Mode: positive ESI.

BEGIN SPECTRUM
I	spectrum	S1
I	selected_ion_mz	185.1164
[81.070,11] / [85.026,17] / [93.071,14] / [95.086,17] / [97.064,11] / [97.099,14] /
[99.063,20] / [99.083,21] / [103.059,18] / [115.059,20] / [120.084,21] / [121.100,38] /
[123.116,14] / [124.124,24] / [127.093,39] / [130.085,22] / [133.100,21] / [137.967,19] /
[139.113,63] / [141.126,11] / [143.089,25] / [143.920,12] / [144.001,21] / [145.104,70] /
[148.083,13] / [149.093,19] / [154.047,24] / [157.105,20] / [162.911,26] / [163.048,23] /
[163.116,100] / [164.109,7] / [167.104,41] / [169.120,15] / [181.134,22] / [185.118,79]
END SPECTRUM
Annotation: Composition C10H17O3+; not identified further. This scan alone may not settle the call. Much of the strong signal is not assigned to this ion. Retention 3.8 min.

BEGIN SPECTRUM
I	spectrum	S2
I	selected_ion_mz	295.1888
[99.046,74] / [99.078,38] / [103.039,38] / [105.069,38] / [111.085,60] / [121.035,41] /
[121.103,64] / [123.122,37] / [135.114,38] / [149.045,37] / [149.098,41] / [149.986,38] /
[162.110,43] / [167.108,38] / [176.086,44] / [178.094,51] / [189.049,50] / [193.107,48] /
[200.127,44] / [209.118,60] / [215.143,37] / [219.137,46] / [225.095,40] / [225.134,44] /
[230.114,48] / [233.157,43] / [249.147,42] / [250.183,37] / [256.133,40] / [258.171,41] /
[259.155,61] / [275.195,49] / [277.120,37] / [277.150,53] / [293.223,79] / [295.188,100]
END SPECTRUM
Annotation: Best ion formula, uncertain: C17H27O4+. This scan alone may not settle the call. Much of the strong signal is not assigned to this ion. Retention 3.8 min.

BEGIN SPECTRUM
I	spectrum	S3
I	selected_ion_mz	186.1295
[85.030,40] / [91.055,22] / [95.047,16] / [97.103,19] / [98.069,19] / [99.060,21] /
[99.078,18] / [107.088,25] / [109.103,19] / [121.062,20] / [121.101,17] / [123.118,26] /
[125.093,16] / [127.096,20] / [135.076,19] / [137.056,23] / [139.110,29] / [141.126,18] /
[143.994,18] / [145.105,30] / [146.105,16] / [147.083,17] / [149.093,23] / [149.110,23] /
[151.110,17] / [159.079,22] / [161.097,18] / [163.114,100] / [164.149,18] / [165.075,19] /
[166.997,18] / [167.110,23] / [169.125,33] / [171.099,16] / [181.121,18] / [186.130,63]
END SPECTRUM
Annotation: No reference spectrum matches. No confident formula. Small ions: 91.055 C7H7+. Commonly read as 91.055 (benzyl or tropylium), though other structures fit. Retention 3.8 min.

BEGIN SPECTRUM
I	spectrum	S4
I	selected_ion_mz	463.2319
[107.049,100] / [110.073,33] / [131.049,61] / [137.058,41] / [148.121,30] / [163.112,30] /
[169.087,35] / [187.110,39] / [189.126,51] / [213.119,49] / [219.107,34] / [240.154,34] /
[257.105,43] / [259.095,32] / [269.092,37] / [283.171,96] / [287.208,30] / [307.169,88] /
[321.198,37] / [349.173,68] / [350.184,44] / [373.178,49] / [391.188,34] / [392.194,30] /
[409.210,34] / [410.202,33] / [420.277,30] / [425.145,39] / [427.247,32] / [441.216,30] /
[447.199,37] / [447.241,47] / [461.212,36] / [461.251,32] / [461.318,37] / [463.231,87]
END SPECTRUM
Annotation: [M+H]+ of C25H34O8; a weak lead is OCC1OC(OC(CCCCc2ccc(O)cc2)CCc2ccc(O)cc2)C(O)C(O)C1O or something close to it. Much of the strong signal is not assigned to this ion. Retention 3.8 min.

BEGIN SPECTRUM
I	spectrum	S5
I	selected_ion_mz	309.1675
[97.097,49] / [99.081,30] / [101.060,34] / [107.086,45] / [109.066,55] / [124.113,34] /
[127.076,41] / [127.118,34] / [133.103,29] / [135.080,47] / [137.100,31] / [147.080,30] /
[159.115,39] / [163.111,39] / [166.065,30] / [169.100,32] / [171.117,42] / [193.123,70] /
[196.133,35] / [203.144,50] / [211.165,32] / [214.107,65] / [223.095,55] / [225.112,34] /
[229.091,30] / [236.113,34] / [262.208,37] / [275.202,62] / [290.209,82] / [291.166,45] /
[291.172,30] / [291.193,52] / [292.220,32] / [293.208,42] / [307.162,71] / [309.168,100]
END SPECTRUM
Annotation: Best ion formula, uncertain: C17H25O5+. The call may need more than this one scan. Much of the strong signal is not assigned to this ion. Retention 3.8 min.

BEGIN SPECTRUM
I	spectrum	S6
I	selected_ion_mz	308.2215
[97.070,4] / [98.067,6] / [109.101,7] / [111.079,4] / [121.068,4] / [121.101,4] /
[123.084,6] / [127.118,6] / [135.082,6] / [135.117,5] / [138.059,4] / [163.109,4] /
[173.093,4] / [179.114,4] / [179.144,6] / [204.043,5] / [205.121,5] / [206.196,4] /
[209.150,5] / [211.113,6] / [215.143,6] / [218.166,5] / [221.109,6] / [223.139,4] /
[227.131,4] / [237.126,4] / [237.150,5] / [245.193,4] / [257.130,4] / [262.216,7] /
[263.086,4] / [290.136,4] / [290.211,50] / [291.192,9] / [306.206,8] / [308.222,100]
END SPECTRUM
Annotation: Ion C18H30NO3+, likely [M+H]+ of C18H29NO3; structure open. Retention 3.8 min.
Candidates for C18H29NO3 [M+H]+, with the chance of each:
- O=C(O)CC1(CN2CC3(CCCCC3)CC2=O)CCCCC1, p=18%
- other, p=82%
Annotated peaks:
- 308.222 C18H30NO3+ (precursor)
- 290.211 C18H28NO2+ loss of H2O
- 262.216 C17H28NO+ loss of CH2O2
- 218.166 C15H22O+•
- 215.143 C15H19O+ loss of C3H11NO2
- 179.144 C12H19O+ loss of C6H11NO2
- 135.117 C10H15+ loss of C8H15NO3
- 121.101 C9H13+ loss of C9H17NO3
- 109.101 C8H13+ loss of C10H17NO3

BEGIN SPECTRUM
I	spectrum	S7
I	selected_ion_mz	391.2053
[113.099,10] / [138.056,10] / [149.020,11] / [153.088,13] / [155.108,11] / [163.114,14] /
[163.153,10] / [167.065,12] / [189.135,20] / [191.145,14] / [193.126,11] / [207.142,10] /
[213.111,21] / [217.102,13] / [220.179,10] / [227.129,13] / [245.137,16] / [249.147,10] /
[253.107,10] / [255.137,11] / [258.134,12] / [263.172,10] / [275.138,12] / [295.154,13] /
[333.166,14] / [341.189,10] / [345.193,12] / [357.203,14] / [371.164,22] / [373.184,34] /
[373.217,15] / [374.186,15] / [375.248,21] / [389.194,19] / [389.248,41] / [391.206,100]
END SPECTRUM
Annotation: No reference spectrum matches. No confident formula. Small ions: 155.108 C9H15O2+. Retention 3.8 min.

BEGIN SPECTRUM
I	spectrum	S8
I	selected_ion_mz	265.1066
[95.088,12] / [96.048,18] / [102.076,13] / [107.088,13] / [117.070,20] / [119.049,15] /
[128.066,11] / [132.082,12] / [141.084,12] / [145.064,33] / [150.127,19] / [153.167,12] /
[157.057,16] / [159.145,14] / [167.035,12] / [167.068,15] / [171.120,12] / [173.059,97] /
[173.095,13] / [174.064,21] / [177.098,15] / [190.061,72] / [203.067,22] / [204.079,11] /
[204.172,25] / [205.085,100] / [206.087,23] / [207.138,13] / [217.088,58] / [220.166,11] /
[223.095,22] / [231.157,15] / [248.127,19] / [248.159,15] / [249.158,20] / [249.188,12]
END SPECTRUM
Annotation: Composition C14H17O5+; not identified further. Retention 3.8 min.

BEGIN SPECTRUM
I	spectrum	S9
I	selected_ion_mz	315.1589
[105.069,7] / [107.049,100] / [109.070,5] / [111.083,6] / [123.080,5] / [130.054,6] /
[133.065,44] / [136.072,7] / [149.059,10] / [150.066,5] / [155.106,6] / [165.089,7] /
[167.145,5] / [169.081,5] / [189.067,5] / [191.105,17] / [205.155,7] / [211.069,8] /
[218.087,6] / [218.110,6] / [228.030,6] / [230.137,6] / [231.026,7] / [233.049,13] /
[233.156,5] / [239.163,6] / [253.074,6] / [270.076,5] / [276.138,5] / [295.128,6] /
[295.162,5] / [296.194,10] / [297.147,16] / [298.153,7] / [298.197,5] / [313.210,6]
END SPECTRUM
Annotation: Ion C19H23O4+, likely [M+H]+ of C19H22O4; structure open. Retention 3.9 min.
Candidates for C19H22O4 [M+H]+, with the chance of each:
- Platyphyllonol, O=C(CCc1ccc(O)cc1)CC(O)CCc1ccc(O)cc1, p=15%
- other, p=85%
Annotated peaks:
- 297.147 C19H21O3+ loss of H2O
- 155.106 C9H15O2+ loss of C10H8O2
- 149.059 C9H9O2+ loss of C10H14O2
- 133.065 C9H9O+ loss of C10H14O3
- 123.080 C8H11O+ loss of C11H12O3
- 107.049 C7H7O+

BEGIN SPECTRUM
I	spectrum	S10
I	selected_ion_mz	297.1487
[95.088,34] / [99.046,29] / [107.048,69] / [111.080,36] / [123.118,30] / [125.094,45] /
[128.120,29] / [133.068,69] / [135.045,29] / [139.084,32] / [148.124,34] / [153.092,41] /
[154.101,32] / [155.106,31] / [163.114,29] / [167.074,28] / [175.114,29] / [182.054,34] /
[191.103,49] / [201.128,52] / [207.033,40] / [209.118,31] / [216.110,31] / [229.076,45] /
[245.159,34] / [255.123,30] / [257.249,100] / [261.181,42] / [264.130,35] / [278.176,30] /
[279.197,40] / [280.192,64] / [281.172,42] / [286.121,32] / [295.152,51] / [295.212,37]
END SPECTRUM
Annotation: Best ion formula, uncertain: C19H21O3+. Much of the strong signal is not assigned to this ion. Retention 3.9 min.

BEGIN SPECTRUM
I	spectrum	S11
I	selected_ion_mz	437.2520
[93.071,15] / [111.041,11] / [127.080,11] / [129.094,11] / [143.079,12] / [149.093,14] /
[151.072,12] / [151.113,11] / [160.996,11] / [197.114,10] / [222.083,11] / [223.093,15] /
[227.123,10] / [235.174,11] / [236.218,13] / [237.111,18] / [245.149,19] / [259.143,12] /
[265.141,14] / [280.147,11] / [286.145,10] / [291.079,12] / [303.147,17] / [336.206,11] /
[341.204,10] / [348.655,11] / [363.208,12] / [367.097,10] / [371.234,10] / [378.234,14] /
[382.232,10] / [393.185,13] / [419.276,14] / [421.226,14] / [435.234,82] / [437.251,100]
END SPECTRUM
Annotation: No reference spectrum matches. No confident formula. Small ions: 151.113 C10H15O+, 93.071 C7H9+. Retention 3.9 min.

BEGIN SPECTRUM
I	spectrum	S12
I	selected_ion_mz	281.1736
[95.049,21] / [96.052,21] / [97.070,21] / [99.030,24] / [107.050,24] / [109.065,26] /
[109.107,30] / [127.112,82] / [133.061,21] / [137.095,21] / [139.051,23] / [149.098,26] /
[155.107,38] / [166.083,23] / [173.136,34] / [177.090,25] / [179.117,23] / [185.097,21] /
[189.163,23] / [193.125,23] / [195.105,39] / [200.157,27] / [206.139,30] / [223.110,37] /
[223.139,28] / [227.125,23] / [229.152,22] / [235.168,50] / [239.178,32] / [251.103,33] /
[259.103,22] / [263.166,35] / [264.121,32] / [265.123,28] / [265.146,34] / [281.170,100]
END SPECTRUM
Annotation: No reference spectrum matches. Formula candidates: C10H26N4O3P+ (42% of fragment height). Neutral losses: CH2O2 to 235.168. Small ions: 107.050 C7H7O+. Retention 3.9 min.

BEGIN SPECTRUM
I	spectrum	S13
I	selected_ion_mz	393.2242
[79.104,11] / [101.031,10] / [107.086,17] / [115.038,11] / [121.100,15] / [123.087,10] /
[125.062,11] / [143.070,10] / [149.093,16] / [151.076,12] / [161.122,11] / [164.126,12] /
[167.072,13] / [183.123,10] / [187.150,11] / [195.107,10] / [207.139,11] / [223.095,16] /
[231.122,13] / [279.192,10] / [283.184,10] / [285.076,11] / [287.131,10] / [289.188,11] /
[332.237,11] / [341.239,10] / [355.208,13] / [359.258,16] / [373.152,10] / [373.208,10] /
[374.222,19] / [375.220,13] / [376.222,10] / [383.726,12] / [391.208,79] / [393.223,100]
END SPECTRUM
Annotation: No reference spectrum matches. No confident formula. Small ions: 107.086 C8H11+. Retention 4.0 min.

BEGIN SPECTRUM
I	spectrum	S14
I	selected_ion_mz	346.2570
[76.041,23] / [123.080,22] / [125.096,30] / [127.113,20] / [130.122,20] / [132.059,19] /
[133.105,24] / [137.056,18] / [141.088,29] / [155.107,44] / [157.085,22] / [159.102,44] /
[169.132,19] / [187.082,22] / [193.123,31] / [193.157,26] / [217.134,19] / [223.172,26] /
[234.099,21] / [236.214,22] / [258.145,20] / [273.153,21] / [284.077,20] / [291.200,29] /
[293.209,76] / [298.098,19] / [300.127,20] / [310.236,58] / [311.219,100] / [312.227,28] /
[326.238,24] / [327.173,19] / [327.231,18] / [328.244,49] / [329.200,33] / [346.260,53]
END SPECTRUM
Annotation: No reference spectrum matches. No confident formula. Neutral losses: H2O + NH3 to 311.219, 2 H2O to 310.236. Small ions: 127.113 C8H15O+. Retention 4.0 min.

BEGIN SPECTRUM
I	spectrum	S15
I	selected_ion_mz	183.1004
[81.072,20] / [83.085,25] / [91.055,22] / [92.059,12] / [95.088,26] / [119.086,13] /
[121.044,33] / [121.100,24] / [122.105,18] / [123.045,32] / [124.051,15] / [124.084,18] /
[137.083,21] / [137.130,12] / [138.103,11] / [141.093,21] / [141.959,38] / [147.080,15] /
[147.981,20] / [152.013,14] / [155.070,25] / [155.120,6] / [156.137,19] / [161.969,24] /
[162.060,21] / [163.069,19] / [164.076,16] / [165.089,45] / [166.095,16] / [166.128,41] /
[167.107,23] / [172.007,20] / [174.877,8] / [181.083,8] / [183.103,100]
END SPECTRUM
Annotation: Best ion formula, uncertain: C10H15O3+. This scan alone may not settle the call. Retention 4.0 min.

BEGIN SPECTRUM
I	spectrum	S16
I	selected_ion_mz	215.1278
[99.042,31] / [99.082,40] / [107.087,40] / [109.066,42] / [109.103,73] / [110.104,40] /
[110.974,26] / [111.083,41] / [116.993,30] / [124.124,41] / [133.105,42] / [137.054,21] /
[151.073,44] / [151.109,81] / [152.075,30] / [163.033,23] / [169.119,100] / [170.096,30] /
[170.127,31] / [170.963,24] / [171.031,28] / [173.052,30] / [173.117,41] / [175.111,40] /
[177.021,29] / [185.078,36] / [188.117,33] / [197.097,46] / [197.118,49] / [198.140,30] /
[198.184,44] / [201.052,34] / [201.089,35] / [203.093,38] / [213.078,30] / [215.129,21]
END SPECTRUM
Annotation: Best ion formula, uncertain: C11H19O4+. Much of the strong signal is not assigned to this ion. Retention 4.0 min.

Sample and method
Organism or sample type: Homo sapiens
Mass spectrometer: maXis
Run details: material: skin of right hand
Project: Amazon urbanization skin and environmental samples
Accession: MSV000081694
